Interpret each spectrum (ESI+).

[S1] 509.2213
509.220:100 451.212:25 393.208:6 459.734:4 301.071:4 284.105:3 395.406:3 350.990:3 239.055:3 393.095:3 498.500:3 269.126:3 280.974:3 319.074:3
Unknown. It comes off at 162 s.

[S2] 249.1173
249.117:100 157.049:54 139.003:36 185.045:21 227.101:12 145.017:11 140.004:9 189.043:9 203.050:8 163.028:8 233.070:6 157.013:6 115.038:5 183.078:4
Unassigned. It comes off at 184 s.

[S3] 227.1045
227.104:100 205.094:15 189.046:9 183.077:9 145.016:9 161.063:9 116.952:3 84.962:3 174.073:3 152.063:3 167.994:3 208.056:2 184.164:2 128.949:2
Ion formula probably C13H16NaO2+. This ion alone may not settle the call. It comes off at 174 s.

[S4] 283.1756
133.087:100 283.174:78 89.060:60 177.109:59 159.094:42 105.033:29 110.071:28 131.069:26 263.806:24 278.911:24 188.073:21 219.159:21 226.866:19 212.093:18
[M+H]+ of C12H26O7; best candidate, uncertain: Hexaethylene glycol, OCCOCCOCCOCCOCCOCCO. Some main peaks are unassigned, so the spectrum may be mixed. It comes off at 143 s.

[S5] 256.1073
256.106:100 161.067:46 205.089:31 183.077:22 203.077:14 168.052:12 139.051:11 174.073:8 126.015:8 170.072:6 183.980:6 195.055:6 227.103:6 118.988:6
Fragments with one fitting formula: 139.051 C6H7N2O2+. It comes off at 186 s.

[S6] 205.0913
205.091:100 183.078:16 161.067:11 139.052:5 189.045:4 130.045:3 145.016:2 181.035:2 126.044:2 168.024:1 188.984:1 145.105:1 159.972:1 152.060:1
Unknown. It comes off at 166 s.

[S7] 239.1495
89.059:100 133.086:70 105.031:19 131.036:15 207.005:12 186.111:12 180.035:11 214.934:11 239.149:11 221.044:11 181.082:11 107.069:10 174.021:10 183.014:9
C10H23O6+; most likely C10H22O6 as [M+H]+. No structure assigned. It comes off at 136 s.
Peaks: 239.149 C10H23O6+ precursor; 133.086 C6H13O3+; 107.069 C4H11O3+; 89.059 C4H9O2+
Ranked candidates for C10H22O6 [M+H]+: pentaethylene glycol, OCCOCCOCCOCCOCCO (0.45); something else (0.55)

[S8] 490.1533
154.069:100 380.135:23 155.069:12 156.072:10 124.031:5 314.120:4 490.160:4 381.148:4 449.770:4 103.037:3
C24H28NO8S+; most likely C24H27NO8S as [M+H]+. No structure assigned. Likely class: Organooxygen compounds. It comes off at 198 s.
Peaks: 380.135 C18H22NO8+; 154.069 C8H12NS+
Ranked candidates for C24H27NO8S [M+H]+: 4-Hydroxy duloxetine glucuronide, CNCCC(Oc1ccc(OC2OC(C(=O)O)C(O)C(O)C2O)c2ccccc12)c1cccs1 (0.39); CNCCC(Oc1cccc2c(OC3OC(C(=O)O)C(O)C(O)C3O)cccc12)c1cccs1 (0.12); CNCCC(Oc1cccc2cc(OC3OC(C(=O)O)C(O)C(O)C3O)ccc12)c1cccs1 (0.09); something else (0.40)

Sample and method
Source: Homo sapiens
Acquired on: maXis 4G
Preparation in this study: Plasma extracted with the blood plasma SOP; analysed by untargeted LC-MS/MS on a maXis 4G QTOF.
Material: blood plasma
Clinical group: healthy
Study: Nobel twin study blood plasma
